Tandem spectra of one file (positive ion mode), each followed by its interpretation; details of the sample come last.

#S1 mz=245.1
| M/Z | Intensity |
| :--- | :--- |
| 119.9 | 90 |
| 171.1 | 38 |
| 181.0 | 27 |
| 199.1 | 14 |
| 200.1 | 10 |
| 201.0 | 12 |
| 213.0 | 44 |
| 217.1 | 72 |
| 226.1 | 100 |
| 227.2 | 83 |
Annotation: Best ion formula, uncertain: C12H14NaO4+. The call may need more than this one scan. Retention 7.1 min.

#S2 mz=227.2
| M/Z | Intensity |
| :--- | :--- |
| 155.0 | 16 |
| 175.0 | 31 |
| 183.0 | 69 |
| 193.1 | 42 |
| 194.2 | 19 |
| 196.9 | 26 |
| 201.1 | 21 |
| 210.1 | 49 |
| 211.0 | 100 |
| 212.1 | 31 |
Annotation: Best ion formula, uncertain: C13H23O3+. The call may need more than this one scan. Retention 5.4 min.

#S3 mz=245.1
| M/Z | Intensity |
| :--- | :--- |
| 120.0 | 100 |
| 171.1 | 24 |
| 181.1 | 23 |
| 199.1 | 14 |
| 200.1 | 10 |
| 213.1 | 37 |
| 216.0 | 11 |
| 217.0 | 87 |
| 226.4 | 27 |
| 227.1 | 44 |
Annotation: Best ion formula, uncertain: C12H14NaO4+. The call may need more than this one scan. Retention 3.8 min.

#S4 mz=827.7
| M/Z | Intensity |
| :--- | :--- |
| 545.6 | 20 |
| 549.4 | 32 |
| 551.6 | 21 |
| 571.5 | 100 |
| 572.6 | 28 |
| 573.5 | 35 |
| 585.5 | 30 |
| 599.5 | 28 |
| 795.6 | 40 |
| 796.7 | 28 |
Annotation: Best ion formula, uncertain: C51H96NaO6+. The call may need more than this one scan. Retention 10.0 min.

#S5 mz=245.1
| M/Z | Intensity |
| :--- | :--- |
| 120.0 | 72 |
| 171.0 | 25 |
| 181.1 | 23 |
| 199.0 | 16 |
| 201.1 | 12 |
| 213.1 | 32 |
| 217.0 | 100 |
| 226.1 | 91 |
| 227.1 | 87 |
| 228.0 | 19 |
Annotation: Best ion formula, uncertain: C12H14NaO4+. The call may need more than this one scan. Retention 5.9 min.

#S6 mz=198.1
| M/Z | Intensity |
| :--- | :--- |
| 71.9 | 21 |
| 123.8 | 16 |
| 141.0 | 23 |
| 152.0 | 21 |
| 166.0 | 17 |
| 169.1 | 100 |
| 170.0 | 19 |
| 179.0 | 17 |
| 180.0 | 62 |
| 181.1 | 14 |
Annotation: Best ion formula, uncertain: C8H12N3O3+. The call may need more than this one scan. Retention 4.5 min.

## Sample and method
Study organism: Staphylococcus aureus
Mass spectrometer: LTQ Orbitrap XL
Preparation in this study: Staphylococcus aureus culture extracts analysed by UPLC-MS on an LTQ Orbitrap XL.
Project: Targeted and Untargeted Analysis of Secondary Metabolites to Monitor Growth and Quorum Sensing Inhibition for Methicillin-resistant Staphylococcus aureus (MRSA)
